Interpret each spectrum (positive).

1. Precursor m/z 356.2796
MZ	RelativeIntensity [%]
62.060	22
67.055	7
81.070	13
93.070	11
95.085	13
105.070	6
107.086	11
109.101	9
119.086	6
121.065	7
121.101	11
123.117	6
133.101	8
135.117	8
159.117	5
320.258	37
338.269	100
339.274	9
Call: A weak lead: NAE 18:2;O2, C20H37NO4, [M+H]+. (p = 0.76). Observed at 5.5 min.
Annotated peaks: m/z 338.269 C20H36NO3+ | m/z 320.258 C20H34NO2+ | m/z 159.117 C12H15+ | m/z 135.117 C10H15+ | m/z 123.117 C9H15+ | m/z 121.101 C9H13+ | m/z 121.065 C8H9O+ | m/z 119.086 C9H11+ | m/z 109.101 C8H13+ | m/z 107.086 C8H11+ | m/z 105.070 C8H9+ | m/z 95.085 C7H11+ | m/z 93.070 C7H9+ | m/z 81.070 C6H9+ | m/z 67.055 C5H7+ | m/z 62.060 C2H8NO+

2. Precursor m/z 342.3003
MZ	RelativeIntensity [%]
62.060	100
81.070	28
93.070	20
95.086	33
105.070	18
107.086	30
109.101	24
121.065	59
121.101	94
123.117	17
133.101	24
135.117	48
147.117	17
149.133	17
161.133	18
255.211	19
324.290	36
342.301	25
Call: A weak lead: NAE 18:1;O, C20H39NO3, [M+H]+. (p = 0.55). Observed at 5.6 min.
Annotated peaks: m/z 342.301 C20H40NO3+ precursor | m/z 324.290 C20H38NO2+ | m/z 161.133 C12H17+ | m/z 149.133 C11H17+ | m/z 147.117 C11H15+ | m/z 135.117 C10H15+ | m/z 123.117 C9H15+ | m/z 121.101 C9H13+ | m/z 121.065 C8H9O+ | m/z 109.101 C8H13+ | m/z 107.086 C8H11+ | m/z 105.070 C8H9+ | m/z 95.086 C7H11+ | m/z 93.070 C7H9+ | m/z 81.070 C6H9+ | m/z 62.060 C2H8NO+

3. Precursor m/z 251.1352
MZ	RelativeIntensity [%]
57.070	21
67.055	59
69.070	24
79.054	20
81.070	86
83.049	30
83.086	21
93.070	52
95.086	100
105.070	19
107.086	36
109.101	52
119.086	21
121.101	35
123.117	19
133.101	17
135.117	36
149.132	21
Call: Low-mass fragments fit 123.117 C9H15+, 121.101 C9H13+, 109.101 C8H13+, 107.086 C8H11+, 95.086 C7H11+, 93.070 C7H9+, 83.086 C6H11+, 83.049 C5H7O+, 81.070 C6H9+, 79.054 C6H7+, 69.070 C5H9+, 67.055 C5H7+, 57.070 C4H9+. Ranked ion formulas (unconfirmed): C14H17F2N2+ (score 0.20, explains 92%). Observed at 5.7 min.

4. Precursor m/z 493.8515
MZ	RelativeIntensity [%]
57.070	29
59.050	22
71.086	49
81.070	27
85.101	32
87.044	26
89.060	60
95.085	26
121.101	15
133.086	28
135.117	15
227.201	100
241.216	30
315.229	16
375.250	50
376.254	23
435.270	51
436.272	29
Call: Low-mass fragments fit 135.117 C10H15+, 121.101 C9H13+, 95.085 C7H11+, 89.060 C4H9O2+, 87.044 C4H7O2+, 85.101 C6H13+, 81.070 C6H9+, 71.086 C5H11+, 59.050 C3H7O+, 57.070 C4H9+. Possible markers: 89.060 (polyethylene glycol unit). Observed at 6.9 min.

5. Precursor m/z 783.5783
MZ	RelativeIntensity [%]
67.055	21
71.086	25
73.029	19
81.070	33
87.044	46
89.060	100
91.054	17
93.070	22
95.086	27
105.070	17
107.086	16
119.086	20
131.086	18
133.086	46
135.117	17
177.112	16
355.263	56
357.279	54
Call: Low-mass fragments fit 135.117 C10H15+, 131.086 C10H11+, 119.086 C9H11+, 107.086 C8H11+, 105.070 C8H9+, 95.086 C7H11+, 93.070 C7H9+, 91.054 C7H7+, 89.060 C4H9O2+, 87.044 C4H7O2+, 81.070 C6H9+, 73.029 C3H5O2+, 71.086 C5H11+, 67.055 C5H7+. Possible markers: 91.054 (benzyl or tropylium), 89.060 (polyethylene glycol unit). Observed at 7.3 min.

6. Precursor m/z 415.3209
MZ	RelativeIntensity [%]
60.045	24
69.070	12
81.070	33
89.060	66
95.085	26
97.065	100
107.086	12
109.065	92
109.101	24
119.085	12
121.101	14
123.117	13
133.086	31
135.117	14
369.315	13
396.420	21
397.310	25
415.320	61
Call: Tentatively Delta4-dafachronate, CC(CCCC(C)C1CCC2C3CCC4=CC(=O)CCC4(C)C3CCC12C)C(=O)O or a related isomer (C27H42O3, [M+H]+). Class: Steroids and steroid derivatives. (p = 0.50). Observed at 7.5 min.
Possible structures for C27H42O3 [M+H]+ (probability): Delta4-dafachronate, CC(CCCC(C)C1CCC2C3CCC4=CC(=O)CCC4(C)C3CCC12C)C(=O)O (31%) | CC(C)CCCC(C(=O)O)C1CCC2C3CCC4=CC(=O)CCC4(C)C3CCC12C (in silico) (5%) | none of these (64%)
Annotated peaks: m/z 415.320 C27H43O3+ precursor | m/z 397.310 C27H41O2+ | m/z 369.315 C26H41O+ | m/z 135.117 C10H15+ | m/z 123.117 C9H15+ | m/z 121.101 C9H13+ | m/z 119.085 C9H11+ | m/z 109.101 C8H13+ | m/z 109.065 C7H9O+ | m/z 107.086 C8H11+ | m/z 97.065 C6H9O+ | m/z 95.085 C7H11+ | m/z 81.070 C6H9+ | m/z 69.070 C5H9+

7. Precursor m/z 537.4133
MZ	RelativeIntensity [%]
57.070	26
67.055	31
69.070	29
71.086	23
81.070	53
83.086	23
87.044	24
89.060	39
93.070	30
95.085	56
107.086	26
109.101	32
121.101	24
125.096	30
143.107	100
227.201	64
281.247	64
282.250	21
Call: Tentative composition C32H57O6+. (p = 0.63). Observed at 7.5 min.
Annotated peaks: m/z 281.247 C18H33O2+ | m/z 227.201 C14H27O2+ | m/z 143.107 C8H15O2+ | m/z 125.096 C8H13O+ | m/z 121.101 C9H13+ | m/z 109.101 C8H13+ | m/z 107.086 C8H11+ | m/z 95.085 C7H11+ | m/z 93.070 C7H9+ | m/z 87.044 C4H7O2+ | m/z 83.086 C6H11+ | m/z 81.070 C6H9+ | m/z 71.086 C5H11+ | m/z 69.070 C5H9+ | m/z 67.055 C5H7+ | m/z 57.070 C4H9+

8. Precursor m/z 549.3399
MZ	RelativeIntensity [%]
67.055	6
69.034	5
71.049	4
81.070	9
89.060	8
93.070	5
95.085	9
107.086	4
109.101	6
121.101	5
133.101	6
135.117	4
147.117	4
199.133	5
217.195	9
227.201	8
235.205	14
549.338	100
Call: Tentative composition C29H50NaO8+. Another ion of the same compound would help confirm this. (p = 0.74). Observed at 7.6 min.
Annotated peaks: m/z 549.338 C29H50NaO8+ precursor | m/z 235.205 C16H27O+ | m/z 227.201 C14H27O2+ | m/z 217.195 C16H25+ | m/z 199.133 C11H19O3+ | m/z 147.117 C11H15+ | m/z 135.117 C10H15+ | m/z 121.101 C9H13+ | m/z 109.101 C8H13+ | m/z 107.086 C8H11+ | m/z 95.085 C7H11+ | m/z 93.070 C7H9+ | m/z 81.070 C6H9+ | m/z 71.049 C4H7O+ | m/z 69.034 C4H5O+ | m/z 67.055 C5H7+

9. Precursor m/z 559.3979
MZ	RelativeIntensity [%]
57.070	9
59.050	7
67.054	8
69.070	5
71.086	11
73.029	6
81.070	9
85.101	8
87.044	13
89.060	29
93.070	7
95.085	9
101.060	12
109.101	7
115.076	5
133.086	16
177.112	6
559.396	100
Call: Low-mass fragments fit 115.076 C6H11O2+, 109.101 C8H13+, 95.085 C7H11+, 93.070 C7H9+, 89.060 C4H9O2+, 87.044 C4H7O2+, 85.101 C6H13+, 81.070 C6H9+, 73.029 C3H5O2+, 71.086 C5H11+, 69.070 C5H9+, 67.054 C5H7+, 59.050 C3H7O+, 57.070 C4H9+. Possible markers: 89.060 (polyethylene glycol unit). Observed at 7.6 min.

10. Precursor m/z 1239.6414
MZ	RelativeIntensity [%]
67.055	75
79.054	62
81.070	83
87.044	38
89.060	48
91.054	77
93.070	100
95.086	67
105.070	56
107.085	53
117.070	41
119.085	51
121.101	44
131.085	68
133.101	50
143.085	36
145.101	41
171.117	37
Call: Low-mass fragments fit 171.117 C13H15+, 145.101 C11H13+, 143.085 C11H11+, 131.085 C10H11+, 121.101 C9H13+, 119.085 C9H11+, 117.070 C9H9+, 107.085 C8H11+, 105.070 C8H9+, 95.086 C7H11+, 93.070 C7H9+, 91.054 C7H7+, 89.060 C4H9O2+, 87.044 C4H7O2+, 81.070 C6H9+, 79.054 C6H7+, 67.055 C5H7+. Possible markers: 91.054 (benzyl or tropylium), 89.060 (polyethylene glycol unit). Observed at 8.1 min.

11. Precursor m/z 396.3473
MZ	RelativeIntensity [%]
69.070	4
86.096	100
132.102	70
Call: C24H46NO3+; most likely C24H45NO3 as [M+H]+. No structure assigned. (p = 0.98). Observed at 8.2 min.
Annotated peaks: m/z 132.102 C6H14NO2+ | m/z 86.096 C5H12N+

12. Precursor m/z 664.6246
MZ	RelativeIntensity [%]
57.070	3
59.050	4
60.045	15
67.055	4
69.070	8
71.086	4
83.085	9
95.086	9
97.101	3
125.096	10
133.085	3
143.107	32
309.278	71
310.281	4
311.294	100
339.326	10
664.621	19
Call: C42H82NO4+; most likely C42H82NO4 as [M]+. No structure assigned. (p = 0.75). Observed at 9.1 min.
Possible structures for C42H82NO4 [M]+ (probability): CCCCCCCCC=CCCCCCCCC(=O)OCC[N+](C)(C)CCOC(=O)CCCCCCCCCCCCCCCCC (in silico) (19%) | none of these (81%)
Annotated peaks: m/z 664.621 C42H82NO4+ precursor | m/z 339.326 C22H43O2+ | m/z 311.294 C20H39O2+ | m/z 309.278 C20H37O2+ | m/z 143.107 C8H15O2+ | m/z 125.096 C8H13O+ | m/z 95.086 C7H11+ | m/z 83.085 C6H11+ | m/z 71.086 C5H11+ | m/z 69.070 C5H9+ | m/z 67.055 C5H7+ | m/z 60.045 C2H6NO+

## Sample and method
Organism or sample type: Homo sapiens
Instrument: Q Exactive
Study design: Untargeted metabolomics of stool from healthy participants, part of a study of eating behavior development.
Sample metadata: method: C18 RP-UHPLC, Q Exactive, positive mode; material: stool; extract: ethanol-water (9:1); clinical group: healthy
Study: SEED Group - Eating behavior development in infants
